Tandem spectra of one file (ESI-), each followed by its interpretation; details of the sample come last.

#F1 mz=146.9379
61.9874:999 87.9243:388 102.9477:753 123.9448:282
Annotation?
Reads as inorganic or metal-containing ion. Elutes at 3.5 min. Energy setting: 57.

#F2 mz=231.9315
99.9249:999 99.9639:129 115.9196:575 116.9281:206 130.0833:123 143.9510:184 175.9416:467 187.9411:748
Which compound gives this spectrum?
Reads as inorganic or metal-containing ion. Elutes at 3.5 min. Energy setting: 57.

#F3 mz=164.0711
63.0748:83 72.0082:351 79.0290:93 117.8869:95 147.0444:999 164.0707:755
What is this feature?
Neutral losses: NH3 to 147.0444. [M-H]- of C9H11NO2; a weak lead is Phenylalanine, NC(Cc1ccccc1)C(=O)O or something close to it. Class: Carboxylic acids and derivatives. Elutes at 3.5 min. Energy setting: 57.
Structure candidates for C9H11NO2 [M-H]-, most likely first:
- Phenylalanine, NC(Cc1ccccc1)C(=O)O 43%
- other 57%

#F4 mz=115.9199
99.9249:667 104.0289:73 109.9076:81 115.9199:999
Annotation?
Reads as inorganic or metal-containing ion. This scan alone may not settle the call. The spectrum may be mixed. Elutes at 3.5 min. Energy setting: 57.

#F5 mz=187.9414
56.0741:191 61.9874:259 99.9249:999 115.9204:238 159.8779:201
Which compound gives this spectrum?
Reads as inorganic or metal-containing ion. Elutes at 3.5 min. Energy setting: 57.

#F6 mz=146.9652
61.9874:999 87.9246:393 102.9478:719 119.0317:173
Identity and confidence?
Reads as inorganic or metal-containing ion. This scan alone may not settle the call. The spectrum may be mixed. Elutes at 3.5 min. Energy setting: 57.

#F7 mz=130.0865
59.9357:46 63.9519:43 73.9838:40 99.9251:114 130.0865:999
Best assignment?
Best ion formula, uncertain: C6H12NO2-. Elutes at 3.5 min. Energy setting: 57.

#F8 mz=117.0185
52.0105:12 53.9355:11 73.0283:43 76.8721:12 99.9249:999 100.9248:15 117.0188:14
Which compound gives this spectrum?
The ion is C4H5O4-. The spectrum may be mixed. Elutes at 3.5 min. Energy setting: 57.

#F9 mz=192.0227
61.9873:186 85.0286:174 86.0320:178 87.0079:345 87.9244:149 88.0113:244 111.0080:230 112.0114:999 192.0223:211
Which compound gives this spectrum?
The ion is C6H7O7-. What was isolated is the M+1 isotope of that ion. Elutes at 3.5 min. Energy setting: 57.

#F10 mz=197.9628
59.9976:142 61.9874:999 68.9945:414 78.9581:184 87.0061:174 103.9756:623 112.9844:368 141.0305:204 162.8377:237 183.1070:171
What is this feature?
Reads as salt cluster ion (C2NO5F3Na-). Elutes at 3.5 min. Energy setting: 57.

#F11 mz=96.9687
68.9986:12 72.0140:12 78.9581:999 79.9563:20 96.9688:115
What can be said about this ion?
Neutral losses: H2O to 78.9581. Best ion formula, uncertain: CH2ClO3-. This scan alone may not settle the call. Elutes at 3.5 min. Energy setting: 57.

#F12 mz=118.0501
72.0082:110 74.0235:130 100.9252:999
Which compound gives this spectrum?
The ion is C4H8NO3-. The spectrum may be mixed. Elutes at 3.5 min. Energy setting: 57.

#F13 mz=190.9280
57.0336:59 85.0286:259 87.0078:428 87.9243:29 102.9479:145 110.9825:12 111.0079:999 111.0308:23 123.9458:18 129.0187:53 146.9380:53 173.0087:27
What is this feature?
Reads as inorganic or metal-containing ion. This scan alone may not settle the call. The spectrum may be mixed. Elutes at 3.5 min. Energy setting: 57.

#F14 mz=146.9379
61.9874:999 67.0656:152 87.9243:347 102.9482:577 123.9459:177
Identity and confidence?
Reads as inorganic or metal-containing ion. The spectrum may be mixed. Elutes at 3.5 min. Energy setting: 57.

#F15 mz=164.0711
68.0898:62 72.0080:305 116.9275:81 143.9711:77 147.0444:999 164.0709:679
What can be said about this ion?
Neutral losses: NH3 to 147.0444. [M-H]- of C9H11NO2, probably Phenylalanine, NC(Cc1ccccc1)C(=O)O. Class: Carboxylic acids and derivatives. Elutes at 3.5 min. Energy setting: 57.
Structure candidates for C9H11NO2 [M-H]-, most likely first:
- Phenylalanine, NC(Cc1ccccc1)C(=O)O 75%
- other 25%

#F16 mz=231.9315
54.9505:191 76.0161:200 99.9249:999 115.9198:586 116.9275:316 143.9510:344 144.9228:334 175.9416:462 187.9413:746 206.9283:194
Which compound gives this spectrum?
Reads as inorganic or metal-containing ion. Elutes at 3.5 min. Energy setting: 57.

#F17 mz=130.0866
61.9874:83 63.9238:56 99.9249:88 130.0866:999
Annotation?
Best ion formula, uncertain: C6H12NO2-. Elutes at 3.6 min. Energy setting: 57.

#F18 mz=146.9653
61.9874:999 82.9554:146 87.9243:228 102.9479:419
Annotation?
Reads as inorganic or metal-containing ion. This scan alone may not settle the call. The spectrum may be mixed. Elutes at 3.6 min. Energy setting: 57.

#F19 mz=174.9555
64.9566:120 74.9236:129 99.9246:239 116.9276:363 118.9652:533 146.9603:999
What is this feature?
Reads as inorganic or metal-containing ion. Elutes at 3.6 min. Energy setting: 57.

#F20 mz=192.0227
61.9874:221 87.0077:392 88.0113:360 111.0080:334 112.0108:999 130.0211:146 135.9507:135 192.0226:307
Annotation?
The ion is C6H7O7-. What was isolated is the M+1 isotope of that ion. Elutes at 3.6 min. Energy setting: 57.

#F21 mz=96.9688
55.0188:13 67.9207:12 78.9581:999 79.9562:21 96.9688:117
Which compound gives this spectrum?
Neutral losses: H2O to 78.9581. Best ion formula, uncertain: CH2ClO3-. This scan alone may not settle the call. Elutes at 3.6 min. Energy setting: 57.

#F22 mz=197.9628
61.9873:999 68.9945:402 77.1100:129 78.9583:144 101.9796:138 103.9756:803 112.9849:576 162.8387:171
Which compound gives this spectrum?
Reads as salt cluster ion (C2NO5F3Na-). Elutes at 3.6 min. Energy setting: 57.

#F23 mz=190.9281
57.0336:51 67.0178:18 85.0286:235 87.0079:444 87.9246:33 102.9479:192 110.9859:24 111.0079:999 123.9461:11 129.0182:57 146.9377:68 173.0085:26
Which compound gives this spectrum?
Reads as inorganic or metal-containing ion. This scan alone may not settle the call. The spectrum may be mixed. Elutes at 3.6 min. Energy setting: 57.

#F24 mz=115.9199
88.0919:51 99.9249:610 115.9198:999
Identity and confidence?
Reads as inorganic or metal-containing ion. This scan alone may not settle the call. The spectrum may be mixed. Elutes at 3.6 min. Energy setting: 57.

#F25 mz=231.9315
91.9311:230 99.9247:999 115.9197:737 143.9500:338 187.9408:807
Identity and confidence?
Reads as inorganic or metal-containing ion. Elutes at 3.6 min. Energy setting: 57.

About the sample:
Mass spectrometer: Thermo Q Exactive HF hybrid Orbitrap
Run details: dose: 20 µM; treatment: Tamoxifen; medium: Brain Heart Infusion; run type: medium control; material: bacterial growth medium; chromatography: HILIC; ACQUITY UPLC BEH Amide (150 x 2.1mm,1.7um)
Dataset: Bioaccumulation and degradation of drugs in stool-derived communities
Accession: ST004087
